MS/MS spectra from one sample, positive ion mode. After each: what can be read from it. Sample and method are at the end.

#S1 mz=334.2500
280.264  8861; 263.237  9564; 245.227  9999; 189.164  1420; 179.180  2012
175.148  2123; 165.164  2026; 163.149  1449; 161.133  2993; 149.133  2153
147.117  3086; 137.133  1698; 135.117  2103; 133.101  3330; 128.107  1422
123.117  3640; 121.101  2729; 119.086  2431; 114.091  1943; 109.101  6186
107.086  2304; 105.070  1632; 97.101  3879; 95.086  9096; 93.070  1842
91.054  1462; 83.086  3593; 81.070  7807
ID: Low-mass fragments fit 165.164 C12H21+, 163.149 C12H19+, 161.133 C12H17+, 149.133 C11H17+, 147.117 C11H15+, 137.133 C10H17+, 135.117 C10H15+, 133.101 C10H13+, 128.107 C7H14NO+, 123.117 C9H15+, 121.101 C9H13+, 119.086 C9H11+, 114.091 C6H12NO+, 109.101 C8H13+, 107.086 C8H11+, 105.070 C8H9+, 97.101 C7H13+, 95.086 C7H11+, 93.070 C7H9+, 91.054 C7H7+, 83.086 C6H11+, 81.070 C6H9+. Candidate ion formulas, none certain: C19H32N3O2+ 0.19. Eluted at 10.4 min.

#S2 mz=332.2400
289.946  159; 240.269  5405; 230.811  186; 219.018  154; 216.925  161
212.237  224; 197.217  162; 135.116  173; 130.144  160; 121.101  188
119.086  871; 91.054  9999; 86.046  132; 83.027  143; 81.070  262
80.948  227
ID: Low-mass fragments fit 119.086 C9H11+, 91.054 C7H7+. Candidate ion formulas, none certain: C21H34NS+ 0.46. Eluted at 10.4 min.

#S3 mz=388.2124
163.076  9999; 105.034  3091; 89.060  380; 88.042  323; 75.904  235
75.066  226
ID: Best ion formula, uncertain: C22H30NO5+. Eluted at 10.4 min.
Annotated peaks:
  105.034 = C7H5O+
  163.076 = C10H11O2+

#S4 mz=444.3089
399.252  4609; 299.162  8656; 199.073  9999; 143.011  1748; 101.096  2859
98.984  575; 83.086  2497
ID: Likely formula C20H43O7P ([M+NH4]+, ion C20H47NO7P+). Eluted at 10.5 min.
Annotated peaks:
  83.086 = C6H11+
  98.984 = H4O4P+
  101.096 = C6H13O+
  143.011 = C2H8O5P+
  199.073 = C6H16O5P+
  299.162 = C12H28O6P+ (loss of C8H19NO)
  399.252 = C18H40O7P+ (loss of C2H7N)
Ranked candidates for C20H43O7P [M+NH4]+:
  CCCCCCOCCOP(=O)(OCCOCCCC)OCCOCCCC (in silico) 0.10
  something else 0.90

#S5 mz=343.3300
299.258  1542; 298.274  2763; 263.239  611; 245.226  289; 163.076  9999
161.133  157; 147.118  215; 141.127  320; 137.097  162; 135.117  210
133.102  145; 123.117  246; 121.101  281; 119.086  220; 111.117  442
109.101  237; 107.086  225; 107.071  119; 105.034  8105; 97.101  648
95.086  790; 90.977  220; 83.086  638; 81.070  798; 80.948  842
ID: Low-mass fragments fit 97.101 C7H13+, 95.086 C7H11+, 83.086 C6H11+, 81.070 C6H9+. Eluted at 10.5 min.

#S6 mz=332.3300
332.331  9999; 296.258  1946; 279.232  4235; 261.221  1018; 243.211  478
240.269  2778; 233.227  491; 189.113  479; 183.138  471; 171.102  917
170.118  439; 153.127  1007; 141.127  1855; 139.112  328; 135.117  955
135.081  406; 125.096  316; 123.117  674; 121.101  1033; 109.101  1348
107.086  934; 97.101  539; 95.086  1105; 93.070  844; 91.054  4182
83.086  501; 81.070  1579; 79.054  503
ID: Composition C23H42N+; not identified further. Eluted at 10.5 min.
Annotated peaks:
  79.054 = C6H7+
  81.070 = C6H9+
  83.086 = C6H11+
  91.054 = C7H7+
  93.070 = C7H9+
  95.086 = C7H11+
  97.101 = C7H13+
  107.086 = C8H11+
  109.101 = C8H13+
  121.101 = C9H13+
  123.117 = C9H15+
  135.117 = C10H15+ (loss of C13H27N)
  233.227 = C17H29+ (loss of C6H13N)
  240.269 = C16H34N+ (loss of C7H8)
  332.331 = C23H42N+ precursor

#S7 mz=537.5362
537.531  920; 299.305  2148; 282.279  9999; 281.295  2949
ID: Tentatively N-[2-(hexadecanoylamino)ethyl]hexadecanamide, CCCCCCCCCCCCCCCC(=O)NCCNC(=O)CCCCCCCCCCCCCCC or a related isomer (C34H68N2O2, [M+H]+). Eluted at 10.5 min.
Annotated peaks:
  281.295 = C18H37N2+
  282.279 = C18H36NO+
  299.305 = C18H39N2O+
  537.531 = C34H69N2O2+ precursor
Ranked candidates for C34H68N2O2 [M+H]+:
  N-[2-(hexadecanoylamino)ethyl]hexadecanamide, CCCCCCCCCCCCCCCC(=O)NCCNC(=O)CCCCCCCCCCCCCCC 0.42
  2-hexyl-N-[2-(2-hexyldecanoylamino)ethyl]decanamide, CCCCCCCCC(CCCCCC)C(=O)NCCNC(=O)C(CCCCCC)CCCCCCCC 0.04
  something else 0.54

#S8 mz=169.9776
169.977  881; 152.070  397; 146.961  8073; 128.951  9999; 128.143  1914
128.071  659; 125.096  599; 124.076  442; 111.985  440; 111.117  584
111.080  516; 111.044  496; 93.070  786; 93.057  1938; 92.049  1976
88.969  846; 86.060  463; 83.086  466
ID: Likely inorganic or metal-containing ion. Eluted at 10.5 min.

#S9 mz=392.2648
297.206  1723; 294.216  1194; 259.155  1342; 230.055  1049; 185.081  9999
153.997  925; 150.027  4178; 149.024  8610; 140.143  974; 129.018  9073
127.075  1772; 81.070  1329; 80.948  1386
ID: Best ion formula, uncertain: C19H38NO7+. Eluted at 10.5 min.
Annotated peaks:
  81.070 = C6H9+
  127.075 = C7H11O2+
  129.018 = C5H5O4+
  149.024 = C8H5O3+
  185.081 = C9H13O4+
  259.155 = C13H23O5+ (loss of C6H15NO2)
  297.206 = C17H29O4+ (loss of C2H9NO3)
Ranked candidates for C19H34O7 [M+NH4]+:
  2-hydroxy-2-(2-oxo-2-tridecoxyethyl)butanedioic acid, CCCCCCCCCCCCCOC(=O)CC(O)(CC(=O)O)C(=O)O 0.11
  3-hydroxy-3-tridecoxycarbonylpentanedioic acid, CCCCCCCCCCCCCOC(=O)C(O)(CC(=O)O)CC(=O)O 0.03
  something else 0.86

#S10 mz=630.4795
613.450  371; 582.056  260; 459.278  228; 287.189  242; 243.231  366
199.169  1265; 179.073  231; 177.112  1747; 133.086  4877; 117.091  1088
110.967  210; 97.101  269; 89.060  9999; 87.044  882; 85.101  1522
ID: Tentatively CCCCCCCCCCCOCCOCCOCCOCCOCCOCCOCCOCCOCCOCCO or a related isomer (C31H64O11, [M+NH4]+). Class: Organooxygen compounds. Eluted at 10.6 min.
Annotated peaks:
  85.101 = C6H13+
  87.044 = C4H7O2+
  89.060 = C4H9O2+
  117.091 = C6H13O2+
  133.086 = C6H13O3+
  177.112 = C8H17O4+
  199.169 = C12H23O2+
Ranked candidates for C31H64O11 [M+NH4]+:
  CCCCCCCCCCCOCCOCCOCCOCCOCCOCCOCCOCCOCCOCCO 0.57
  something else 0.43

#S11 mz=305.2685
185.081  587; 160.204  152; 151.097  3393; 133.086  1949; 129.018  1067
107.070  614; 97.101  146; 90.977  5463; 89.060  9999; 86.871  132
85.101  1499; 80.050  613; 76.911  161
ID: Tentatively 2-[2-(2-undecoxyethoxy)ethoxy]ethanol, CCCCCCCCCCCOCCOCCOCCO or a related isomer (C17H36O4, [M+H]+). Class: Organooxygen compounds. Eluted at 10.7 min.
Annotated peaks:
  85.101 = C6H13+
  107.070 = C4H11O3+ (loss of C13H26O)
  151.097 = C6H15O4+ (loss of C11H22)
Ranked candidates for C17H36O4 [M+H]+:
  2-[2-(2-undecoxyethoxy)ethoxy]ethanol, CCCCCCCCCCCOCCOCCOCCO 0.62
  2-[2-[2-(8-methyldecoxy)ethoxy]ethoxy]ethanol, CCC(C)CCCCCCCOCCOCCOCCO 0.04
  2-[2-[2-(2-methyldecoxy)ethoxy]ethoxy]ethanol, CCCCCCCCC(C)COCCOCCOCCO 0.03
  something else 0.31

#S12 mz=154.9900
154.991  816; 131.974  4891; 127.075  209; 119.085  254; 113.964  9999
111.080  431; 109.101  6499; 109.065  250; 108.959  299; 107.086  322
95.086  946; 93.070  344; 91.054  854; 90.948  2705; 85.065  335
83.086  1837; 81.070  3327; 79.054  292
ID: Reads as iron adduct ion (FeC4H7N2O+). Eluted at 10.8 min.

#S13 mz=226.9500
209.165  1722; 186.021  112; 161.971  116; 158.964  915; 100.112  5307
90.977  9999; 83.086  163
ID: Reads as salt cluster ion (C3H3O6Na4+). Eluted at 10.8 min.

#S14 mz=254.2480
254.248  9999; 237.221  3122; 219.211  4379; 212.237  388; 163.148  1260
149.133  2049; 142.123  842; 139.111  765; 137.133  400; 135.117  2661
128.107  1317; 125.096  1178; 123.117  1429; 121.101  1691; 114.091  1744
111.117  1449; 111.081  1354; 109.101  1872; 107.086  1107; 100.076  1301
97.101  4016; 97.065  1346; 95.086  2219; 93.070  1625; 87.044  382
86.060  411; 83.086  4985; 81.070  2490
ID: Likely formula C16H31NO ([M+H]+, ion C16H32NO+). Eluted at 10.8 min.
Annotated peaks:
  81.070 = C6H9+ (loss of C10H23NO)
  83.086 = C6H11+ (loss of C10H21NO)
  86.060 = C4H8NO+ (loss of C12H24)
  93.070 = C7H9+ (loss of C9H23NO)
  95.086 = C7H11+ (loss of C9H21NO)
  97.065 = C6H9O+ (loss of C10H23N)
  97.101 = C7H13+ (loss of C9H19NO)
  100.076 = C5H10NO+ (loss of C11H22)
  107.086 = C8H11+ (loss of C8H21NO)
  109.101 = C8H13+ (loss of C8H19NO)
  111.081 = C7H11O+ (loss of C9H21N)
  111.117 = C8H15+ (loss of C8H17NO)
  114.091 = C6H12NO+ (loss of C10H20)
  121.101 = C9H13+ (loss of C7H19NO)
  123.117 = C9H15+ (loss of C7H17NO)
  125.096 = C8H13O+ (loss of C8H19N)
  128.107 = C7H14NO+ (loss of C9H18)
  135.117 = C10H15+ (loss of C6H17NO)
  137.133 = C10H17+ (loss of C6H15NO)
  139.111 = C9H15O+ (loss of C7H17N)
  142.123 = C8H16NO+ (loss of C8H16)
  212.237 = C14H30N+ (loss of C2H2O)
  219.211 = C16H27+ (loss of H2O + NH3)
  237.221 = C16H29O+ (loss of NH3)
  254.248 = C16H32NO+ precursor

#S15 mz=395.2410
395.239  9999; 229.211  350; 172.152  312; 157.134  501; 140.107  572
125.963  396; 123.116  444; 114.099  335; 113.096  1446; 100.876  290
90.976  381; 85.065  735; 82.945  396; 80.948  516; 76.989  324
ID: Best ion formula, uncertain: C20H36NaO6+. This scan alone may not settle the call. Eluted at 10.8 min.

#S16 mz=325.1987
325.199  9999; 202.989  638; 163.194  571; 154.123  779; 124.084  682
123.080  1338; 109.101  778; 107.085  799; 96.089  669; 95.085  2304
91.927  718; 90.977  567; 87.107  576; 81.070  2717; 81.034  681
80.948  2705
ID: Low-mass fragments fit 154.123 C9H16NO+, 109.101 C8H13+, 107.085 C8H11+, 95.085 C7H11+, 81.070 C6H9+, 81.034 C5H5O+. Eluted at 10.8 min.

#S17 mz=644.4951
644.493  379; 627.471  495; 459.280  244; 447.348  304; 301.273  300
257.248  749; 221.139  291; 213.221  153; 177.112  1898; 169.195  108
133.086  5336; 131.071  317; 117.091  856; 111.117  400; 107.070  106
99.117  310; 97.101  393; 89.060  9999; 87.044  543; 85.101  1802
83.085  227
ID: Tentatively CCCCCCCCCCCCOCCOCCOCCOCCOCCOCCOCCOCCOCCOCCO or a related isomer (C32H66O11, [M+NH4]+). Eluted at 10.8 min.
Annotated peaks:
  85.101 = C6H13+
  87.044 = C4H7O2+
  89.060 = C4H9O2+
  111.117 = C8H15+
  117.091 = C6H13O2+
  133.086 = C6H13O3+
  177.112 = C8H17O4+
  257.248 = C16H33O2+
  627.471 = C32H67O11+ (loss of NH3)
  644.493 = C32H70NO11+ precursor
Ranked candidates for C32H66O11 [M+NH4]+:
  CCCCCCCCCCCCOCCOCCOCCOCCOCCOCCOCCOCCOCCOCCO 0.67
  CC(C)CC(C)CC(CC(C)C)OCCOCCOCCOCCOCCOCCOCCOCCOCCOCCO 0.03
  something else 0.30

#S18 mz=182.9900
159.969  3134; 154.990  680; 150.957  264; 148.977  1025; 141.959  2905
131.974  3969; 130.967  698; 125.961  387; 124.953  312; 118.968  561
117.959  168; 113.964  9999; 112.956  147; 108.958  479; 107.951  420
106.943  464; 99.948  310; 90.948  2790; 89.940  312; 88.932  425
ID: Likely inorganic or metal-containing ion. Eluted at 10.8 min.

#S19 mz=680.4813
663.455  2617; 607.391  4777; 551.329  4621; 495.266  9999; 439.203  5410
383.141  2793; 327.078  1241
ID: [M+NH4]+ of C42H63O4P, probably Tris(2,4-di-tert-butylphenyl)phosphate, CC(C)(C)c1ccc(OP(=O)(Oc2ccc(C(C)(C)C)cc2C(C)(C)C)Oc2ccc(C(C)(C)C)cc2C(C)(C)C)c(C(C)(C)C)c1. Class: Organic phosphoric acids and derivatives. Eluted at 10.8 min.
Annotated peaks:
  327.078 = C18H16O4P+
  383.141 = C22H24O4P+
  439.203 = C26H32O4P+
  495.266 = C30H40O4P+ (loss of C12H27N)
  551.329 = C34H48O4P+ (loss of C8H19N)
  607.391 = C38H56O4P+ (loss of C4H11N)
  663.455 = C42H64O4P+ (loss of NH3)
Ranked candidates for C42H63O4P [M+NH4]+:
  Tris(2,4-di-tert-butylphenyl)phosphate, CC(C)(C)c1ccc(OP(=O)(Oc2ccc(C(C)(C)C)cc2C(C)(C)C)Oc2ccc(C(C)(C)C)cc2C(C)(C)C)c(C(C)(C)C)c1 0.76
  something else 0.24

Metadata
Source given for the study: environmental samples
Mass spectrometer: Q Exactive
Setting: coral reef, Moorea
Extract: solid-phase extraction (PPL)
Material: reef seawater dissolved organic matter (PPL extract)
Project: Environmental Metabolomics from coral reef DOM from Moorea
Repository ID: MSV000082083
